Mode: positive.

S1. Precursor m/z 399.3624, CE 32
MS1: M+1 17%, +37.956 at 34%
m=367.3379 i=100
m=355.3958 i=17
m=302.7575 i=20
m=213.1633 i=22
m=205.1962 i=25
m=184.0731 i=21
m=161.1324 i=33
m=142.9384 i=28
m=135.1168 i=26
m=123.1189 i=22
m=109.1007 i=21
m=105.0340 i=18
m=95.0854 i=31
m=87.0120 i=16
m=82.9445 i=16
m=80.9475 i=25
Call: Tentative composition C28H47O+. It comes off at 1082 s.

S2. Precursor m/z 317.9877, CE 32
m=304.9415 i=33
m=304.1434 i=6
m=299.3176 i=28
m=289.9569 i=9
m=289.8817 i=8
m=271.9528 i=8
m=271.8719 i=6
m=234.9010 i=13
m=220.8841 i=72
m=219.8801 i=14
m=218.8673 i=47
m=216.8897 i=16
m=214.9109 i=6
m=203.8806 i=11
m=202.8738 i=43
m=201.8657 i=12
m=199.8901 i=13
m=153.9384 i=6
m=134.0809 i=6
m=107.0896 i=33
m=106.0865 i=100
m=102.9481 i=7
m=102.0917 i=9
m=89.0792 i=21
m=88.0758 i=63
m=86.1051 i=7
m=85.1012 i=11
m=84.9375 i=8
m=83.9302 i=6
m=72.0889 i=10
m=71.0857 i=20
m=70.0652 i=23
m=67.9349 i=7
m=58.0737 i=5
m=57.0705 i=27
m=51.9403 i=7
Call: Reads as inorganic or metal-containing ion. The spectrum may be mixed. It comes off at 1075 s.

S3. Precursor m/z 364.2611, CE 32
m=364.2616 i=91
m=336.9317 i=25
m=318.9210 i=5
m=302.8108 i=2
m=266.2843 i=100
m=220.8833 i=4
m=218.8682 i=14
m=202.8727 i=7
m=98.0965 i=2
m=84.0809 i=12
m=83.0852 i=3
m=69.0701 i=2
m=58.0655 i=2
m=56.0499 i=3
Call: Tentative composition C18H39NO4P+. Possibly formed in the source. The spectrum may be mixed. It comes off at 1109 s.
Peak assignments: 84.0809 C5H10N+; 266.2843 C18H36N+; 364.2616 C18H39NO4P+ precursor

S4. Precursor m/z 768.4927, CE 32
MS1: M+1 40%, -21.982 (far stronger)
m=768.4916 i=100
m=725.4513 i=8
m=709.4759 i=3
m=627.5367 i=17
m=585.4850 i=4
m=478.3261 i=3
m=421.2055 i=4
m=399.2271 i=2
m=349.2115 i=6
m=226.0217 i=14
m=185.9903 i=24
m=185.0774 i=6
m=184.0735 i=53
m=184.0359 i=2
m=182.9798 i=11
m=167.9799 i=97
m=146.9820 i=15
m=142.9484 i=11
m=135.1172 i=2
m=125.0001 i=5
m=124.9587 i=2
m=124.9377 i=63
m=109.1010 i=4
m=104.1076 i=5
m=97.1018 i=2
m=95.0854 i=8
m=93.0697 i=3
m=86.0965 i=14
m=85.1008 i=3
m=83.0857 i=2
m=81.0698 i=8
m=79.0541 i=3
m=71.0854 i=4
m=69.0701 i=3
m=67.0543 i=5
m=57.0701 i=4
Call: By mass alone: 95.0854 C7H11+, 86.0965 C5H12N+, 81.0698 C6H9+, 67.0543 C5H7+. It comes off at 1108 s.

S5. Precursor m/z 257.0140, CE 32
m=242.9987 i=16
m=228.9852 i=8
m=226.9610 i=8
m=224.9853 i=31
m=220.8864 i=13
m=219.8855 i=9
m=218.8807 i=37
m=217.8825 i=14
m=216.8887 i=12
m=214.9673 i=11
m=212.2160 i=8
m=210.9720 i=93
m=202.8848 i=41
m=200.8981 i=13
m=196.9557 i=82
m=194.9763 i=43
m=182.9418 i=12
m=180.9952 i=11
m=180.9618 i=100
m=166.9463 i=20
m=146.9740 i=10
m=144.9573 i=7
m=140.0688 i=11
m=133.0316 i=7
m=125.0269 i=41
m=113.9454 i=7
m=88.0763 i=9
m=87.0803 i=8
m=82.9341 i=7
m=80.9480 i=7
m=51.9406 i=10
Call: Reads as inorganic or metal-containing ion. The spectrum may be mixed. It comes off at 1124 s.

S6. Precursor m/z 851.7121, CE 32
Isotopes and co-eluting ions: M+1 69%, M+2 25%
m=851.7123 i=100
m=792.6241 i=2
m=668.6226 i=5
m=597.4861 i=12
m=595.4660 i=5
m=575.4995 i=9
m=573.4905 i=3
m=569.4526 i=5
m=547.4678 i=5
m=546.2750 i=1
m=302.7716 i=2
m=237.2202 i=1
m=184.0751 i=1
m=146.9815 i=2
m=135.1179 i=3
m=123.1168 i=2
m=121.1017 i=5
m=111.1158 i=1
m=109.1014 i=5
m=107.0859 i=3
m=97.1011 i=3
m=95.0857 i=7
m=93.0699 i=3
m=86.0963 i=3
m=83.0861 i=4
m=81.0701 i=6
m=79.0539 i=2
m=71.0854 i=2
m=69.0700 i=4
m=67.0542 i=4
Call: By mass alone: 123.1168 C9H15+, 121.1017 C9H13+, 109.1014 C8H13+, 107.0859 C8H11+, 97.1011 C7H13+, 95.0857 C7H11+, 93.0699 C7H9+, 86.0963 C5H12N+, 83.0861 C6H11+, 81.0701 C6H9+, 79.0539 C6H7+, 71.0854 C5H11+, 69.0700 C5H9+, 67.0542 C5H7+. It comes off at 1111 s.

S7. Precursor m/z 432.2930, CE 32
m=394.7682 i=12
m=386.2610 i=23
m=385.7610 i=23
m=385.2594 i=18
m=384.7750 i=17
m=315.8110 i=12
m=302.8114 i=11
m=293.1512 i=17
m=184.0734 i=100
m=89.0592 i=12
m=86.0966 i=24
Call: By mass alone: 89.0592 C4H9O2+, 86.0966 C5H12N+. It comes off at 1105 s.

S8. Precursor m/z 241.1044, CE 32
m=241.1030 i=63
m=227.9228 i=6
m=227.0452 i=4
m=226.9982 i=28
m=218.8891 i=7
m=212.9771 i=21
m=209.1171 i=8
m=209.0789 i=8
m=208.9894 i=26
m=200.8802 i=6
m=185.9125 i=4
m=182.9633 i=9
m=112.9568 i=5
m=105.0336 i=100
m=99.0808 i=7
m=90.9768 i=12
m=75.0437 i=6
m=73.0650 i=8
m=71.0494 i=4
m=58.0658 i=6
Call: By mass alone: 99.0808 C6H11O+, 75.0437 C3H7O2+, 73.0650 C4H9O+. The spectrum may be mixed. It comes off at 1078 s.

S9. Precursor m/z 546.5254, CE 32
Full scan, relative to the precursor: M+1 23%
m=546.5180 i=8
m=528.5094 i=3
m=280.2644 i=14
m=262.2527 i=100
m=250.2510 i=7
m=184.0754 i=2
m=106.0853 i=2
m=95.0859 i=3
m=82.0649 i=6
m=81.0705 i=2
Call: Tentatively the lipid Cer 36:2;O2 (C36H69NO3, [M+H-H2O]+). It comes off at 1103 s.
Peak assignments: 82.0649 C5H8N+; 262.2527 C18H32N+; 280.2644 C18H34NO+

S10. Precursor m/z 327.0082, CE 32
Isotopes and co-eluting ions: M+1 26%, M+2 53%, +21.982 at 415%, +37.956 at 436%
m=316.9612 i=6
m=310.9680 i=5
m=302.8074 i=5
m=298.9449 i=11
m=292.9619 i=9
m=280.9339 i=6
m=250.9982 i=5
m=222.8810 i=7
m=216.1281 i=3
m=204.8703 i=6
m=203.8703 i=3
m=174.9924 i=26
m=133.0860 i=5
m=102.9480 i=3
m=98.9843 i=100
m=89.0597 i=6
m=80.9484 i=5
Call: Tentative composition C9H19Cl3O4P+. The call may need more than this one scan. It comes off at 1078 s.

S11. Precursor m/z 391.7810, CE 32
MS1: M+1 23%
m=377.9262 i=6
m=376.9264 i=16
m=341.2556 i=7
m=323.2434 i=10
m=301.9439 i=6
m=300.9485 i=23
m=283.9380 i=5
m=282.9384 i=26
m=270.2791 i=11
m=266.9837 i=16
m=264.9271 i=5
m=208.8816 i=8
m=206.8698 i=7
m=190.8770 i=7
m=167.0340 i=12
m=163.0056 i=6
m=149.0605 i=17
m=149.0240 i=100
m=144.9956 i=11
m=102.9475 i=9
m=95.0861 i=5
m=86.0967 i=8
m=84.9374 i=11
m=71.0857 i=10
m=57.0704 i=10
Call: By mass alone: 95.0861 C7H11+, 86.0967 C5H12N+, 71.0857 C5H11+, 57.0704 C4H9+. It comes off at 1117 s.

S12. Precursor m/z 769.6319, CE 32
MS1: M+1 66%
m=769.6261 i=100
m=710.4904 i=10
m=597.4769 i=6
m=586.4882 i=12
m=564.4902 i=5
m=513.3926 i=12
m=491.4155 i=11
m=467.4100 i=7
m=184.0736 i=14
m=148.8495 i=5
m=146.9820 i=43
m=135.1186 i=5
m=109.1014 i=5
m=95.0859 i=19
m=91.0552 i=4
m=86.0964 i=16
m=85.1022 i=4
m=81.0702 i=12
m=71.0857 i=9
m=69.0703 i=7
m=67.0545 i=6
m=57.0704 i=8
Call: By mass alone: 109.1014 C8H13+, 95.0859 C7H11+, 86.0964 C5H12N+, 81.0702 C6H9+, 71.0857 C5H11+, 69.0703 C5H9+, 67.0545 C5H7+, 57.0704 C4H9+. It comes off at 1097 s.

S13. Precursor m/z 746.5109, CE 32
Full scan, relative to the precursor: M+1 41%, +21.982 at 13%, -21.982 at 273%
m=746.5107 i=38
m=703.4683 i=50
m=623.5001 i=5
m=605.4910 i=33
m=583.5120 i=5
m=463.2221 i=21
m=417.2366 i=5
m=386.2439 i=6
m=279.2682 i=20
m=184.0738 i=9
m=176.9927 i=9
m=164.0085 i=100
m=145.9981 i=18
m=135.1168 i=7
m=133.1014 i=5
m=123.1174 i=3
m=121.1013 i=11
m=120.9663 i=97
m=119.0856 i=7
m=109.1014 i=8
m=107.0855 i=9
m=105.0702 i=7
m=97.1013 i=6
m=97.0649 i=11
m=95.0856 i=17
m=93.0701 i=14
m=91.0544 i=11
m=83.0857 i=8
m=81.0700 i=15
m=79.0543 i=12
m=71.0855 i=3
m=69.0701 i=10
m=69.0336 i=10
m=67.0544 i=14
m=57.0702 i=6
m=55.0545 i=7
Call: Tentative composition C41H74NNaO7P+. Class: Glycerophospholipids. It comes off at 1106 s.
Peak assignments: 55.0545 C4H7+; 57.0702 C4H9+; 67.0544 C5H7+; 69.0336 C4H5O+; 69.0701 C5H9+; 79.0543 C6H7+; 81.0700 C6H9+; 83.0857 C6H11+; 91.0544 C7H7+; 93.0701 C7H9+; 95.0856 C7H11+; 97.0649 C6H9O+; 97.1013 C7H13+; 105.0702 C8H9+; 107.0855 C8H11+; 109.1014 C8H13+; 119.0856 C9H11+; 121.1013 C9H13+; 133.1014 C10H13+; 135.1168 C10H15+; 145.9981 C2H6NNaO3P+; 164.0085 C2H8NNaO4P+; 176.9927 C3H7NaO5P+; 279.2682 C19H35O+; 386.2439 C18H38NNaO4P+; 417.2366 C19H39NaO6P+; 463.2221 C23H37NaO6P+; 605.4910 C39H66NaO3+; 703.4683 C39H69NaO7P+; 746.5107 C41H74NNaO7P+ precursor

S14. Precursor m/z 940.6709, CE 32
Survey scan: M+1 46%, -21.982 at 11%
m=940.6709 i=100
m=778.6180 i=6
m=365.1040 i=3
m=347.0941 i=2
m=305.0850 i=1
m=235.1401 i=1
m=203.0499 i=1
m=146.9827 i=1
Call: [M+Na]+ of Hex2Cer 38:1;O2, C50H95NO13. It comes off at 1113 s.

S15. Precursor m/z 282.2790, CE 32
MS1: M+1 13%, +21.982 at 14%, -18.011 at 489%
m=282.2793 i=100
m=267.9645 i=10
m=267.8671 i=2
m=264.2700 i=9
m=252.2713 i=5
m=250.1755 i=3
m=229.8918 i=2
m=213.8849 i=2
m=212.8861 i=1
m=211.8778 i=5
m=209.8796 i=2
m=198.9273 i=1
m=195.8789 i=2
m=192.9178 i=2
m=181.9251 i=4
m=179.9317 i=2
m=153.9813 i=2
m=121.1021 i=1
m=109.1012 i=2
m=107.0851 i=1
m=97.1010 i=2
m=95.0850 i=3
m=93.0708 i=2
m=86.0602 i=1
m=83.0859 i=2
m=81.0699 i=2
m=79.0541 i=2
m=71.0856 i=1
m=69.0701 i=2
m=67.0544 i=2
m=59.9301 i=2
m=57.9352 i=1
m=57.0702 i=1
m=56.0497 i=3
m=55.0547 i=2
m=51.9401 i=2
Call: The ion is C18H36NO+. Possibly formed in the source. It comes off at 1093 s.

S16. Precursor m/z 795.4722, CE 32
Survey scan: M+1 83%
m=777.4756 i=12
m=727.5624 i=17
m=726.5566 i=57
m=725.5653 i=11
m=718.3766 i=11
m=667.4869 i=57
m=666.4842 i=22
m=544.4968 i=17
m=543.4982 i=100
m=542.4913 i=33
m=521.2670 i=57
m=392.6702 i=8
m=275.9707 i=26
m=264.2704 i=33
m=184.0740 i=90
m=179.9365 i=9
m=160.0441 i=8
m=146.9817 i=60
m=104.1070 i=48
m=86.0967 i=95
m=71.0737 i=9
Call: By mass alone: 104.1070 C5H14NO+, 86.0967 C5H12N+. It comes off at 1075 s.

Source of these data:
Organism or sample type: Homo sapiens
Acquired on: Thermo Q Exactive HF-X Orbitrap
Birth outcome: Live birth
Material: seminal plasma
Clinical group: low semen quality
Sample: seminal quality: LSQ; chromatography: Reversed phase; Acquity UPLC HSS T3 C18 (100 x 2.1mm, 1.8um)
Project: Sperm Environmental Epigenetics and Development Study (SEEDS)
